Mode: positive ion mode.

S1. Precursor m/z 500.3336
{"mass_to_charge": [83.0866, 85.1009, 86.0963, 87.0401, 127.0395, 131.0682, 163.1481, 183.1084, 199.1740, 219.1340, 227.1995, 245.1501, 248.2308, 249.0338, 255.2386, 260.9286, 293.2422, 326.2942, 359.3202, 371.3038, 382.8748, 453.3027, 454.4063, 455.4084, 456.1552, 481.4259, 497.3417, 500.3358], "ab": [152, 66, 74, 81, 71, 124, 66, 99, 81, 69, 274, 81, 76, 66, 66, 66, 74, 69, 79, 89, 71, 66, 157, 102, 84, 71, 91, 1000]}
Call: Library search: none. No formula scored well. Low-mass fragments fit 163.1481 C12H19+, 127.0395 C6H7O3+, 86.0963 C5H12N+, 85.1009 C6H13+. Eluted at 531 s.

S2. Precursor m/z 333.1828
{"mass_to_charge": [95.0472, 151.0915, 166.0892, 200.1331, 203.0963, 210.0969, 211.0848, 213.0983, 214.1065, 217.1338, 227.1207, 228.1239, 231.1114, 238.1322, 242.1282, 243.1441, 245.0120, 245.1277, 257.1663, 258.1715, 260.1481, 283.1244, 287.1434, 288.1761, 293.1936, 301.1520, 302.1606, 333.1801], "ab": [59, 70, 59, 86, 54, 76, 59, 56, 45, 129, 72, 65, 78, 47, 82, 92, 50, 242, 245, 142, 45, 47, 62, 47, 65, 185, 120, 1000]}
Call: Tentative composition C18H25N2O4+. This scan alone may not settle the call. Eluted at 227 s.

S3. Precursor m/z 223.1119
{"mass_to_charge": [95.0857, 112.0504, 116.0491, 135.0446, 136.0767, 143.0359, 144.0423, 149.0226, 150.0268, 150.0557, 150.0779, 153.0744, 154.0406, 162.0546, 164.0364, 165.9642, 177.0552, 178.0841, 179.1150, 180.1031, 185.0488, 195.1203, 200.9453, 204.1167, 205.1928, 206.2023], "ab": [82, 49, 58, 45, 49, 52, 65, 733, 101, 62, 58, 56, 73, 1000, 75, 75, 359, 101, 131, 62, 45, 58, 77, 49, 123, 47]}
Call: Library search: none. No formula scored well. Eluted at 40 s.

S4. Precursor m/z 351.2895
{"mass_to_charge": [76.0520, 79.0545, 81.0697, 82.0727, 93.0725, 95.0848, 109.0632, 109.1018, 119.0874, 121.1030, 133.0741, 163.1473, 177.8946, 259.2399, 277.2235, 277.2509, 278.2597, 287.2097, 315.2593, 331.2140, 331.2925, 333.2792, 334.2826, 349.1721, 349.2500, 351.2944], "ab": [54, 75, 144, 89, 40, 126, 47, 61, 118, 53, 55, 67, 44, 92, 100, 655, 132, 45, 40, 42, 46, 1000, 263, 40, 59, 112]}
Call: Tentatively the lipid MG O-19:4 (C22H38O3, [M+H]+). Confidence 0.50. Eluted at 432 s.
Annotated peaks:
79.0545 C6H7+
81.0697 C6H9+
95.0848 C7H11+
109.1018 C8H13+
163.1473 C12H19+
259.2399 C19H31+
277.2509 C19H33O+
333.2792 C22H37O2+

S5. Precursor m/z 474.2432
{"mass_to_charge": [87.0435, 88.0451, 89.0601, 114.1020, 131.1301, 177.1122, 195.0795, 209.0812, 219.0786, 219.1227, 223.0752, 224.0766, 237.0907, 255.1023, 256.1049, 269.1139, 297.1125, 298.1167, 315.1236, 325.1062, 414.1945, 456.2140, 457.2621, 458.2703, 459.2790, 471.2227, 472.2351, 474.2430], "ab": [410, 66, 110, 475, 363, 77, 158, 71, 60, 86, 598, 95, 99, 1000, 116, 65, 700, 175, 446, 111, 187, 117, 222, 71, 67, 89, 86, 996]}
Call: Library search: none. No formula scored well. Low-mass fragments fit 114.1020 C5H12N3+, 89.0601 C4H9O2+, 87.0435 C4H7O2+. Eluted at 182 s.

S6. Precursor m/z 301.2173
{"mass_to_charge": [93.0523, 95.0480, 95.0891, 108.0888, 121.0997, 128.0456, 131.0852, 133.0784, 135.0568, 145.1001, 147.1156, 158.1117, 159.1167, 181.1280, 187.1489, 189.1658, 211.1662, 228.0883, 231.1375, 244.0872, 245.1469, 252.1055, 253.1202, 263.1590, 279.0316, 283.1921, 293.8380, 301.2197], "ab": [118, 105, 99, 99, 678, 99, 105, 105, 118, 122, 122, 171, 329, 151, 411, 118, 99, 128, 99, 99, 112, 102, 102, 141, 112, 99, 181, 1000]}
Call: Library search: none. No formula scored well. Low-mass fragments fit 159.1167 C12H15+, 131.0852 C10H11+. Eluted at 277 s.

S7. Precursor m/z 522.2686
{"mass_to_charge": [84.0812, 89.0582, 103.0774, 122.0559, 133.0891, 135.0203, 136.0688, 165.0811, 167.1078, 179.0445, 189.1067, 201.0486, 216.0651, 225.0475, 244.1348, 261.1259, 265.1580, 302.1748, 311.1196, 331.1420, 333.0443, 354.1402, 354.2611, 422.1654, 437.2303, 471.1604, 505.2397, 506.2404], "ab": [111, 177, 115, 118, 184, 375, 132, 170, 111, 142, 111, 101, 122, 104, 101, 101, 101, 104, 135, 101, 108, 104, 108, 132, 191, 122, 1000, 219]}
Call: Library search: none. No formula scored well. Neutral losses: NH3 to 505.2397. Low-mass fragments fit 84.0812 C5H10N+. Eluted at 151 s.

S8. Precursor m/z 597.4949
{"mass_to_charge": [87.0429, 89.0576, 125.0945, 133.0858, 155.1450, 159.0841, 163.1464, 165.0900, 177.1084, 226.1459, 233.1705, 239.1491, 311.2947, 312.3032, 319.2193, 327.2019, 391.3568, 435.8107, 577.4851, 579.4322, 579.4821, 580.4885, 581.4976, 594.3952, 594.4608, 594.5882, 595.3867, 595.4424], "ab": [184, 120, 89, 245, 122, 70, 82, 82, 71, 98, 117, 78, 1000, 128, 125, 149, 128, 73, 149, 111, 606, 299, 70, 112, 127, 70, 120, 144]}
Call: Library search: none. No formula scored well. Neutral losses: H2O to 579.4821, HF to 577.4851. Low-mass fragments fit 87.0429 C4H7O2+. Eluted at 512 s.

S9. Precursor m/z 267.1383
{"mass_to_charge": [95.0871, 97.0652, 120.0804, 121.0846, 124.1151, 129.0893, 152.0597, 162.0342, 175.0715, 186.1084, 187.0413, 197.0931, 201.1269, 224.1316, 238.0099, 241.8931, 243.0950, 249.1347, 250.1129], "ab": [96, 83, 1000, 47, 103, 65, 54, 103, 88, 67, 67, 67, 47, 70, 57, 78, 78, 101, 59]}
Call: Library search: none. No formula scored well. Low-mass fragments fit 120.0804 C8H10N+, 97.0652 C6H9O+. Eluted at 47 s.

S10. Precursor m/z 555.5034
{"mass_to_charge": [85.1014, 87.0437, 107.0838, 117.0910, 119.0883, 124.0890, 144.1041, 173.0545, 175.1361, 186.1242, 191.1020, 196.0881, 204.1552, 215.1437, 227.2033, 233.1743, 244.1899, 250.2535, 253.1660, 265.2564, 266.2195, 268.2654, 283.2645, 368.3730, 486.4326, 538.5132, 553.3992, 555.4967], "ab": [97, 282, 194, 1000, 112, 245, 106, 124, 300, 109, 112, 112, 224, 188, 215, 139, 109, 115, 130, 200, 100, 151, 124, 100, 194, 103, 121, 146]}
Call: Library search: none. No formula scored well. Low-mass fragments fit 173.0545 C6H9N2O4+, 117.0910 C6H13O2+, 87.0437 C4H7O2+, 85.1014 C6H13+. Eluted at 543 s.

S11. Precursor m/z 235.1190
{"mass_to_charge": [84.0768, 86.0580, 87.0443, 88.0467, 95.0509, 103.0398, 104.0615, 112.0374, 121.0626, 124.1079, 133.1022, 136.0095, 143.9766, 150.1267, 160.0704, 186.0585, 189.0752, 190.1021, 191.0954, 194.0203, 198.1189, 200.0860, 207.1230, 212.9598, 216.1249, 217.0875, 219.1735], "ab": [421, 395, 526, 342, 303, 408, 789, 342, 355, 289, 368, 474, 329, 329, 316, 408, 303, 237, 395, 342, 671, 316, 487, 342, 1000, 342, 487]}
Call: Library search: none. No formula scored well. Neutral losses: CO to 207.1230. Low-mass fragments fit 103.0398 C4H7O3+, 87.0443 C4H7O2+. Eluted at 115 s.

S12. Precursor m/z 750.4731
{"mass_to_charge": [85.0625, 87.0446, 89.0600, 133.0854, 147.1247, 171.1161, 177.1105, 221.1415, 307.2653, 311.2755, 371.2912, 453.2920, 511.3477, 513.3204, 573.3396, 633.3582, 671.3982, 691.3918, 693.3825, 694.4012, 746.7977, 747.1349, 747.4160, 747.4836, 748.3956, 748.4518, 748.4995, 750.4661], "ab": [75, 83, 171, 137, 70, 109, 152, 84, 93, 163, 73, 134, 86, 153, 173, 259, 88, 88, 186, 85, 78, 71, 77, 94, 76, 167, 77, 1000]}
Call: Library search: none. No formula scored well. Low-mass fragments fit 171.1161 C13H15+, 147.1247 C5H15N4O+, 89.0600 C4H9O2+, 87.0446 C4H7O2+. Eluted at 404 s.

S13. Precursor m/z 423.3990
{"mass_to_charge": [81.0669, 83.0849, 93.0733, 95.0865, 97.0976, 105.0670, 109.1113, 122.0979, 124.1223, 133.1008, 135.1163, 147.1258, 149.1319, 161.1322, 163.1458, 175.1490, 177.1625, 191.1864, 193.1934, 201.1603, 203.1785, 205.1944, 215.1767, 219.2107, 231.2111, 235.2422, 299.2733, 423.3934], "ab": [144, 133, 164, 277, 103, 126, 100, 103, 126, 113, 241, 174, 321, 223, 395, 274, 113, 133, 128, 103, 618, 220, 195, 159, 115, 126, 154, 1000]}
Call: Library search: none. No formula scored well. Low-mass fragments fit 161.1322 C12H17+, 149.1319 C11H17+, 135.1163 C10H15+, 83.0849 C6H11+. Eluted at 630 s.

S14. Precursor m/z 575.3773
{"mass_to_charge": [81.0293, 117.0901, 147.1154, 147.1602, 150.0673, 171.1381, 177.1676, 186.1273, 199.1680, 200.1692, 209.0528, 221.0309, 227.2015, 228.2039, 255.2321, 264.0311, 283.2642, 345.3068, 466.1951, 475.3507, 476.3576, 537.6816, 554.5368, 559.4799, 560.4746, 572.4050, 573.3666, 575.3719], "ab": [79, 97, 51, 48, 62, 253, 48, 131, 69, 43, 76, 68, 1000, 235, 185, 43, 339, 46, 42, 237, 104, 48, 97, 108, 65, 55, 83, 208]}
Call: Tentative composition C28H56NaO10+. Confidence 0.51. Eluted at 559 s.
Possible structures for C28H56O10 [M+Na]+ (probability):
0.48 CCCCCCCCCCCC(=O)OCCOCCOCCOCCOCCOCCOCCOCCO
0.52 other
Annotated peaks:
117.0901 C6H13O2+
171.1381 C10H19O2+
199.1680 C12H23O2+
227.2015 C14H27O2+
255.2321 C16H31O2+
283.2642 C18H35O2+

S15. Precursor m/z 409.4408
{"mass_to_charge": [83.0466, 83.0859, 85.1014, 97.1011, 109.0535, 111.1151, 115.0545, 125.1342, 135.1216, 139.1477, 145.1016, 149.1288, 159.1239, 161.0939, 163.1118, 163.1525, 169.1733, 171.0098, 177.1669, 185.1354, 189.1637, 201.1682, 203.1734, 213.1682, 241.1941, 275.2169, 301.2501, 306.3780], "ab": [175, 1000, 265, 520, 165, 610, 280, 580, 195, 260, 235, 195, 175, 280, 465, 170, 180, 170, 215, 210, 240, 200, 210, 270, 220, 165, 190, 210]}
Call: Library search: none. No formula scored well. Low-mass fragments fit 163.1118 C11H15O+, 145.1016 C11H13+, 139.1477 C10H19+, 115.0545 C9H7+, 97.1011 C7H13+, 85.1014 C6H13+, 83.0859 C6H11+. Eluted at 580 s.

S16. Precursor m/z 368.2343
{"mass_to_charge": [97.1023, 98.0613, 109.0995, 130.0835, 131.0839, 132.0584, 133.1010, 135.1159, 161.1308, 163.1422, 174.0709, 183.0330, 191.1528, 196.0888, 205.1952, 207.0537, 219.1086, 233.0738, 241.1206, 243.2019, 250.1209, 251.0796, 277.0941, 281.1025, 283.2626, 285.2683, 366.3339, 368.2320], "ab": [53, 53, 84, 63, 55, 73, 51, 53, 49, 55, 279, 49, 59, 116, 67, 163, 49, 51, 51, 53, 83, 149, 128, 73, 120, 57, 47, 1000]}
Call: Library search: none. No formula scored well. Low-mass fragments fit 135.1159 C10H15+. Eluted at 451 s.

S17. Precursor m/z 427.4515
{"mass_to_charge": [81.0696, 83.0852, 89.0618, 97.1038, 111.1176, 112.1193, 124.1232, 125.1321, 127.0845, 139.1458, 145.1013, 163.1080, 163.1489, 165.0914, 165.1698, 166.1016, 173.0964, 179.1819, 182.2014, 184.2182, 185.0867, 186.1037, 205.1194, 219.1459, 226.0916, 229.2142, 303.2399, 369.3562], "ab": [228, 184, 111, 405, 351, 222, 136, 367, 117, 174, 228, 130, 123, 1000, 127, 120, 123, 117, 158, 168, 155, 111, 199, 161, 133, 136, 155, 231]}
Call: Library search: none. No formula scored well. Low-mass fragments fit 145.1013 C11H13+, 125.1321 C9H17+, 111.1176 C8H15+, 83.0852 C6H11+, 81.0696 C6H9+. Eluted at 581 s.

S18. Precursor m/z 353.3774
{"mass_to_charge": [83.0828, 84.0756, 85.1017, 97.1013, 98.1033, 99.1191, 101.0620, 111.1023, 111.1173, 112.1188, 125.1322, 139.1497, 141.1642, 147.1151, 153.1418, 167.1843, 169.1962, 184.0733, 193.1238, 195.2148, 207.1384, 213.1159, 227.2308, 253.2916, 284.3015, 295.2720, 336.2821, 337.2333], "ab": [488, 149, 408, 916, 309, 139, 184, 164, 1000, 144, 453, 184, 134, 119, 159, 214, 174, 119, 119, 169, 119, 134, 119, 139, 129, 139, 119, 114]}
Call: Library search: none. No formula scored well. Low-mass fragments fit 141.1642 C10H21+, 125.1322 C9H17+, 111.1173 C8H15+, 97.1013 C7H13+, 85.1017 C6H13+. Eluted at 510 s.

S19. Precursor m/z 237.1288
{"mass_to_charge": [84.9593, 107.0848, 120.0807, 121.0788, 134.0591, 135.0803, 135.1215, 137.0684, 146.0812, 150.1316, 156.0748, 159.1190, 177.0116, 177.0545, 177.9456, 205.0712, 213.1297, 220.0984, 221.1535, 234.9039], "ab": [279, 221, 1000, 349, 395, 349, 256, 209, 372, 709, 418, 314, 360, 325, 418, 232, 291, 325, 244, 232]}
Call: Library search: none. No formula scored well. Low-mass fragments fit 107.0848 C8H11+. Eluted at 72 s.

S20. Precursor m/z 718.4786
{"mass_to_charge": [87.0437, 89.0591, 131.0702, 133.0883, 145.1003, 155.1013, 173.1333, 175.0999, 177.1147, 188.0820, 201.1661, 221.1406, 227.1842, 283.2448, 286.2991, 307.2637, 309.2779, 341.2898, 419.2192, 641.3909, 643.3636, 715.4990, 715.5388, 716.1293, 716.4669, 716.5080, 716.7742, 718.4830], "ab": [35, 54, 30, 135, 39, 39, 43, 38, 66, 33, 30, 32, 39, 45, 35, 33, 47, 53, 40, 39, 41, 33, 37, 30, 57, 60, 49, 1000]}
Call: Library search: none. No formula scored well. Low-mass fragments fit 145.1003 C11H13+, 89.0591 C4H9O2+, 87.0437 C4H7O2+. Eluted at 404 s.

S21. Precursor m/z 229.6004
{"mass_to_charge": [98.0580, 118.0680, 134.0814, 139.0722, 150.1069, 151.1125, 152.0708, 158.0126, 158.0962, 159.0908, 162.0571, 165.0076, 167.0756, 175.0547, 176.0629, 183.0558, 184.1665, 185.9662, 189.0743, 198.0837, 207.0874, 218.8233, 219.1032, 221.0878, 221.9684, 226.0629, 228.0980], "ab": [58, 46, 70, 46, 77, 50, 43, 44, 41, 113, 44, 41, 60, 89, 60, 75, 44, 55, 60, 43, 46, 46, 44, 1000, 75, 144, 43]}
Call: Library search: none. No formula scored well. Eluted at 150 s.

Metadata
Source: Homo sapiens
MS platform: maXis
Study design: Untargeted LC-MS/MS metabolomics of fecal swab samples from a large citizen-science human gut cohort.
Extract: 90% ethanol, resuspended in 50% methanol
Material: feces
Study: AmericanGut3K dataset
